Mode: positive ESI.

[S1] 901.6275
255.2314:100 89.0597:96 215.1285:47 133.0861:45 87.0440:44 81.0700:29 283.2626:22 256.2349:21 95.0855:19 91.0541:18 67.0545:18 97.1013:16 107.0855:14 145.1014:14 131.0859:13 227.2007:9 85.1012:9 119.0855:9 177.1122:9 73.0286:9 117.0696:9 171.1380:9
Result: Best ion formula, uncertain: C45H90NO16+. The selected precursor is its M+1 isotope peak. tR 7.9 min.

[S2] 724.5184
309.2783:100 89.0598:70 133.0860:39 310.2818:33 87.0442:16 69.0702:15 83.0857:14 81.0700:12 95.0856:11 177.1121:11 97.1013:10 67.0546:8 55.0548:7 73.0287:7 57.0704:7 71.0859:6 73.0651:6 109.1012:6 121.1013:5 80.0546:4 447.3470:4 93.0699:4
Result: Likely formula C37H70O12 ([M+NH4]+, ion C37H74NO12+). This scan alone may not settle the call. tR 8.0 min.
Assigned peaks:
55.0548 = C4H7+
57.0704 = C4H9+
67.0546 = C5H7+
69.0702 = C5H9+
71.0859 = C5H11+
73.0287 = C3H5O2+
73.0651 = C4H9O+
81.0700 = C6H9+
83.0857 = C6H11+
87.0442 = C4H7O2+
89.0598 = C4H9O2+
93.0699 = C7H9+
95.0856 = C7H11+
97.1013 = C7H13+
109.1012 = C8H13+
121.1013 = C9H13+
177.1121 = C8H17O4+
309.2783 = C20H37O2+

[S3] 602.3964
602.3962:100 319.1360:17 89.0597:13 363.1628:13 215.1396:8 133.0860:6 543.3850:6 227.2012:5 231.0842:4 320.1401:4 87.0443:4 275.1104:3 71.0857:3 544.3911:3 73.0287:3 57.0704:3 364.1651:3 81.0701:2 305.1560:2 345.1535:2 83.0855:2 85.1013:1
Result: Likely formula C30H58O10 ([M+Na]+, ion C30H58NaO10+). The selected precursor is its M+1 isotope peak. tR 8.0 min.

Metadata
Organism or sample type: Homo sapiens
Mass spectrometer: Q Exactive
Study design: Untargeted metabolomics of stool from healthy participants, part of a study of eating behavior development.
Run details: material: stool; clinical group: healthy; method: C18 RP-UHPLC, Q Exactive, positive mode; extract: ethanol-water (9:1)
Project: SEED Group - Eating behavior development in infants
Tags: Metabolomics
